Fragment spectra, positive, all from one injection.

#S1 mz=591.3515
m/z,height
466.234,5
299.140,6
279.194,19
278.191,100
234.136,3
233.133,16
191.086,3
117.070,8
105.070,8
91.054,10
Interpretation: By mass alone: 117.070 C9H9+, 105.070 C8H9+, 91.054 C7H7+. tR 3.7 min.

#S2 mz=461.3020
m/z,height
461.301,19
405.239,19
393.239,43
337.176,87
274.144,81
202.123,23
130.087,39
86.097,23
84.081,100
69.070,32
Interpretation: Ion C26H41N2O5+, likely [M+H]+ of C26H40N2O5; structure open. Confidence 0.86. tR 4.0 min.
Peaks: 461.301: C26H41N2O5+ (precursor); 405.239: C22H33N2O5+; 393.239: C21H33N2O5+; 337.176: C17H25N2O5+; 274.144: C16H20NO3+; 202.123: C13H16NO+; 130.087: C6H12NO2+; 86.097: C5H12N+; 84.081: C5H10N+; 69.070: C5H9+

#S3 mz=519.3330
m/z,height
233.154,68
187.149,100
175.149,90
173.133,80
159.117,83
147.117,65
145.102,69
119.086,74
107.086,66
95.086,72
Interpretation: By mass alone: 173.133 C13H17+, 159.117 C12H15+, 147.117 C11H15+, 145.102 C11H13+, 119.086 C9H11+, 107.086 C8H11+, 95.086 C7H11+. tR 3.7 min.

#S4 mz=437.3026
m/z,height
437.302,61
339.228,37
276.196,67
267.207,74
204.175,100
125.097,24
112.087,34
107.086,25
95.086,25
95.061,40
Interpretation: Tentative composition C24H41N2O5+. Confidence 0.64. tR 4.2 min.
Peaks: 437.302: C24H41N2O5+ (precursor); 339.228: C18H31N2O4+; 276.196: C17H26NO2+; 267.207: C15H27N2O2+; 204.175: C14H22N+; 125.097: C8H13O+; 107.086: C8H11+; 95.086: C7H11+; 95.061: C5H7N2+

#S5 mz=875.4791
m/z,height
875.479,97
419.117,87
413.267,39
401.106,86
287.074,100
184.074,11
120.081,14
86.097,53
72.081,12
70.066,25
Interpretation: By mass alone: 120.081 C8H10N+, 86.097 C5H12N+, 72.081 C4H10N+, 70.066 C4H8N+. tR 4.7 min.

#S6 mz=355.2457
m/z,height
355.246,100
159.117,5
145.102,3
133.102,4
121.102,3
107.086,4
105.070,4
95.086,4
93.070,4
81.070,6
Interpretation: By mass alone: 159.117 C12H15+, 145.102 C11H13+, 133.102 C10H13+, 121.102 C9H13+, 107.086 C8H11+, 105.070 C8H9+, 95.086 C7H11+, 93.070 C7H9+, 81.070 C6H9+. tR 3.7 min.

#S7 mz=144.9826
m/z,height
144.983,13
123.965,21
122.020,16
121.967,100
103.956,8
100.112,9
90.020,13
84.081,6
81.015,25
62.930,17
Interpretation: Likely inorganic or metal-containing ion. This scan alone may not settle the call. Confidence 0.78. tR 3.8 min.

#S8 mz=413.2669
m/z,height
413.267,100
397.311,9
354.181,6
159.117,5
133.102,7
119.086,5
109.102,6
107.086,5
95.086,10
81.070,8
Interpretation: By mass alone: 159.117 C12H15+, 133.102 C10H13+, 119.086 C9H11+, 109.102 C8H13+, 107.086 C8H11+, 95.086 C7H11+, 81.070 C6H9+. tR 4.4 min.

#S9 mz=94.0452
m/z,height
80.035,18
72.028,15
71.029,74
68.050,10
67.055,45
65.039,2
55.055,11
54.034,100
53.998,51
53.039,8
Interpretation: Not annotated. tR 4.6 min.

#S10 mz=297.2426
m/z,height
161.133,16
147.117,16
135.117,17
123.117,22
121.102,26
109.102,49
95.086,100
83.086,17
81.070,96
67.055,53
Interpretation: A weak lead: FA 18:1;O2, C18H34O4, [M+H-H2O]+. Confidence 0.55. tR 4.1 min.
Peaks: 161.133: C12H17+; 147.117: C11H15+; 135.117: C10H15+; 123.117: C9H15+; 121.102: C9H13+; 109.102: C8H13+; 95.086: C7H11+; 83.086: C6H11+; 81.070: C6H9+; 67.055: C5H7+

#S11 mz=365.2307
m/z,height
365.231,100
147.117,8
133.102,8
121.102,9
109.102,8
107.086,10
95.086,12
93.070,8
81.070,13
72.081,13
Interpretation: By mass alone: 147.117 C11H15+, 133.102 C10H13+, 121.102 C9H13+, 109.102 C8H13+, 107.086 C8H11+, 95.086 C7H11+, 93.070 C7H9+, 81.070 C6H9+, 72.081 C4H10N+. tR 4.1 min.

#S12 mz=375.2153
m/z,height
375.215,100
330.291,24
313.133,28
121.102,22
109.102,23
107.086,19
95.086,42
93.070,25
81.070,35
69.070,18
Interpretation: By mass alone: 121.102 C9H13+, 109.102 C8H13+, 107.086 C8H11+, 95.086 C7H11+, 93.070 C7H9+, 81.070 C6H9+, 69.070 C5H9+. tR 4.2 min.

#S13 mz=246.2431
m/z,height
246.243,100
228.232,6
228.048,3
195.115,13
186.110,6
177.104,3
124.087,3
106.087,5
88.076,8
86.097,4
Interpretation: The ion is C14H32NO2+. tR 3.7 min.

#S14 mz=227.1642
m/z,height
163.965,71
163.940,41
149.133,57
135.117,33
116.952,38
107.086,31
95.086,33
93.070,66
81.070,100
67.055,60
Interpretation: Ion C13H23O3+, likely [M+H]+ of C13H22O3; structure open. Confidence 0.73. tR 4.4 min.
Peaks: 149.133: C11H17+; 135.117: C10H15+; 107.086: C8H11+; 95.086: C7H11+; 93.070: C7H9+; 81.070: C6H9+; 67.055: C5H7+

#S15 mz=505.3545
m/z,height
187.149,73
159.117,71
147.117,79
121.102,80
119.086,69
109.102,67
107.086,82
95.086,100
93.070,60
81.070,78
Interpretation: By mass alone: 159.117 C12H15+, 147.117 C11H15+, 121.102 C9H13+, 119.086 C9H11+, 109.102 C8H13+, 107.086 C8H11+, 95.086 C7H11+, 93.070 C7H9+, 81.070 C6H9+. tR 4.1 min.

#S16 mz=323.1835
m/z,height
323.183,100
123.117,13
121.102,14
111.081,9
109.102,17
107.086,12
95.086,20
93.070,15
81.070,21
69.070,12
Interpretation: Ion C16H28NaO5+, likely [M+Na]+ of C16H28O5; structure open. Another ion of the same compound would help confirm this. Confidence 0.89. tR 4.0 min.
Peaks: 323.183: C16H28NaO5+ (precursor); 123.117: C9H15+; 121.102: C9H13+; 111.081: C7H11O+; 109.102: C8H13+; 107.086: C8H11+; 95.086: C7H11+; 93.070: C7H9+; 81.070: C6H9+; 69.070: C5H9+

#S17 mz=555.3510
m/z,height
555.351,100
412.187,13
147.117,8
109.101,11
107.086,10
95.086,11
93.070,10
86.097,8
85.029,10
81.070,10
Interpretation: By mass alone: 147.117 C11H15+, 109.101 C8H13+, 107.086 C8H11+, 95.086 C7H11+, 93.070 C7H9+, 86.097 C5H12N+, 85.029 C4H5O2+, 81.070 C6H9+. tR 4.6 min.

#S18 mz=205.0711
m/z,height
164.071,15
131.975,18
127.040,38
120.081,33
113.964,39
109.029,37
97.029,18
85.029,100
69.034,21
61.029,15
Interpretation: By mass alone: 127.040 C6H7O3+, 97.029 C5H5O2+, 85.029 C4H5O2+, 69.034 C4H5O+, 61.029 C2H5O2+. tR 4.4 min.

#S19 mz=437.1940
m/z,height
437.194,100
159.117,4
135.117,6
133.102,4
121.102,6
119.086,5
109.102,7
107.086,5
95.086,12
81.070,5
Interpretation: Tentative composition C24H30NaO6+. Confidence 0.54. tR 4.8 min.
Peaks: 437.194: C24H30NaO6+ (precursor); 159.117: C12H15+; 135.117: C10H15+; 133.102: C10H13+; 121.102: C9H13+; 119.086: C9H11+; 109.102: C8H13+; 107.086: C8H11+; 95.086: C7H11+; 81.070: C6H9+

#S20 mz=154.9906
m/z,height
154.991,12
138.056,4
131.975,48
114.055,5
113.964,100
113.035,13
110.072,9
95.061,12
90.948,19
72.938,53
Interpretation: Likely inorganic or metal-containing ion. Confidence 0.80. tR 3.9 min.

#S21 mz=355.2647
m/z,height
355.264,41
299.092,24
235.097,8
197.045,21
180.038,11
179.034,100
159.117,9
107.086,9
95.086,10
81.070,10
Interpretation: The ion is C24H35O2+. May be an in-source fragment. Some main peaks are unassigned, so the spectrum may be mixed. tR 4.0 min.

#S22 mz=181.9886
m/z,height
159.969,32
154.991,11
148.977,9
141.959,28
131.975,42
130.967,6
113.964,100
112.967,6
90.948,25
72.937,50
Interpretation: Likely inorganic or metal-containing ion. Confidence 0.80. tR 4.1 min.

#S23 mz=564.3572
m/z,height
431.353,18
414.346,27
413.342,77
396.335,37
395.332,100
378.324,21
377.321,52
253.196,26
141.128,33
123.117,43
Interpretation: Ion C28H54NO8S+, likely [M+NH4]+ of C28H50O8S; structure open. tR 4.2 min.

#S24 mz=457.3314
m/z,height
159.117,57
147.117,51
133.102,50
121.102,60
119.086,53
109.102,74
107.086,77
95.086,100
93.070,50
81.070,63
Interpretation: By mass alone: 159.117 C12H15+, 147.117 C11H15+, 133.102 C10H13+, 121.102 C9H13+, 119.086 C9H11+, 109.102 C8H13+, 107.086 C8H11+, 95.086 C7H11+, 93.070 C7H9+, 81.070 C6H9+. tR 4.1 min.

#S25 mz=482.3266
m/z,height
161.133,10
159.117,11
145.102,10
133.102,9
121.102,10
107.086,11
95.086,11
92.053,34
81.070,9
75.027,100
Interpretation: By mass alone: 161.133 C12H17+, 159.117 C12H15+, 145.102 C11H13+, 133.102 C10H13+, 121.102 C9H13+, 107.086 C8H11+, 95.086 C7H11+, 81.070 C6H9+. tR 4.2 min.

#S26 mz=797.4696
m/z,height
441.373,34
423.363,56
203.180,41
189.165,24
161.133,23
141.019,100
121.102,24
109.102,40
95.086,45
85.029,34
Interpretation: Tentatively Soyasaponin III, CC1(C)CC(O)C2(C)CCC3(C)C(=CCC4C5(C)CCC(OC6OC(C(=O)O)C(O)C(O)C6OC6OC(CO)C(O)C(O)C6O)C(C)(CO)C5CCC43C)C2C1 or a related isomer (C42H68O14, [M+H]+). Confidence 0.52. tR 4.4 min.
Ranked candidates for C42H68O14 [M+H]+: Soyasaponin III, CC1(C)CC(O)C2(C)CCC3(C)C(=CCC4C5(C)CCC(OC6OC(C(=O)O)C(O)C(O)C6OC6OC(CO)C(O)C(O)C6O)C(C)(CO)C5CCC43C)C2C1: 0.29; none of these: 0.71
Peaks: 441.373: C30H49O2+; 423.363: C30H47O+; 203.180: C15H23+; 189.165: C14H21+; 161.133: C12H17+; 141.019: C6H5O4+; 121.102: C9H13+; 109.102: C8H13+; 95.086: C7H11+; 85.029: C4H5O2+

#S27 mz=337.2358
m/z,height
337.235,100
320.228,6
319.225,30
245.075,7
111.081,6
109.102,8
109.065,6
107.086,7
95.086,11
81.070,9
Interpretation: Ion C18H34NaO4+, likely [M+Na]+ of C18H34O4; structure open. Another ion of the same compound would help confirm this. Confidence 0.82. tR 4.2 min.
Peaks: 337.235: C18H34NaO4+ (precursor); 319.225: C18H32NaO3+; 111.081: C7H11O+; 109.102: C8H13+; 109.065: C7H9O+; 107.086: C8H11+; 95.086: C7H11+; 81.070: C6H9+

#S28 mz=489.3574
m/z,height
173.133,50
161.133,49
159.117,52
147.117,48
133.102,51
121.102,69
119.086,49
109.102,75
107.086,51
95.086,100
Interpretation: By mass alone: 173.133 C13H17+, 161.133 C12H17+, 159.117 C12H15+, 147.117 C11H15+, 133.102 C10H13+, 121.102 C9H13+, 119.086 C9H11+, 109.102 C8H13+, 107.086 C8H11+, 95.086 C7H11+. tR 4.6 min.

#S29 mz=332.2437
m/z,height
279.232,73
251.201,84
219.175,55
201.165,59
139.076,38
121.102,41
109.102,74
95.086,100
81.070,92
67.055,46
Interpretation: Tentatively 6-oxoheptadecanedioic acid, O=C(O)CCCCCCCCCCC(=O)CCCCC(=O)O or a related isomer (C17H30O5, [M+NH4]+). Confidence 0.68. tR 4.7 min.
Peaks: 251.201: C16H27O2+; 219.175: C15H23O+; 201.165: C15H21+; 139.076: C8H11O2+; 121.102: C9H13+; 109.102: C8H13+; 95.086: C7H11+; 81.070: C6H9+; 67.055: C5H7+

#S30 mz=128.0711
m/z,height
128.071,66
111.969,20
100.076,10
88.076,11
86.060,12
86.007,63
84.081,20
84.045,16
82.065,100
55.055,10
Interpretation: Tentative composition C6H10NO2+. Confidence 0.90. tR 3.8 min.
Peaks: 128.071: C6H10NO2+ (precursor); 100.076: C5H10NO+; 86.060: C4H8NO+; 84.081: C5H10N+; 84.045: C4H6NO+; 82.065: C5H8N+; 55.055: C4H7+

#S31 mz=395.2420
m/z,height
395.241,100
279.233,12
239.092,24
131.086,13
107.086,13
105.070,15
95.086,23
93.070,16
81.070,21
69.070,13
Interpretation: Ranked ion formulas (unconfirmed): C21H32N4NaO2+ (91% of fragment height). By mass alone: 131.086 C10H11+, 107.086 C8H11+, 105.070 C8H9+, 95.086 C7H11+, 93.070 C7H9+, 81.070 C6H9+, 69.070 C5H9+. tR 4.0 min.

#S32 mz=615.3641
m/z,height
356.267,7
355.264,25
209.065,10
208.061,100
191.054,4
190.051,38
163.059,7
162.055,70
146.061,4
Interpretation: Tentative composition C34H51N2O8+. Class: Steroids and steroid derivatives. Confidence 0.65. tR 4.8 min.
Peaks: 355.264: C24H35O2+; 208.061: C10H10NO4+; 190.051: C10H8NO3+; 162.055: C9H8NO2+; 146.061: C9H8NO+

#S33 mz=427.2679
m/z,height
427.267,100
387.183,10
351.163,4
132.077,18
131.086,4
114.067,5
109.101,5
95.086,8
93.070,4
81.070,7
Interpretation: By mass alone: 131.086 C10H11+, 114.067 C4H8N3O+, 109.101 C8H13+, 95.086 C7H11+, 93.070 C7H9+, 81.070 C6H9+. tR 3.9 min.

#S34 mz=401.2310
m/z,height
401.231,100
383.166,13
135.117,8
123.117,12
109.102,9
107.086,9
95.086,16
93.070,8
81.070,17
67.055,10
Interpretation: By mass alone: 135.117 C10H15+, 123.117 C9H15+, 109.102 C8H13+, 107.086 C8H11+, 95.086 C7H11+, 93.070 C7H9+, 81.070 C6H9+, 67.055 C5H7+. tR 4.2 min.

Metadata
Sample origin: Mus musculus
Instrument: Q Exactive
Sample: material: feces
Study: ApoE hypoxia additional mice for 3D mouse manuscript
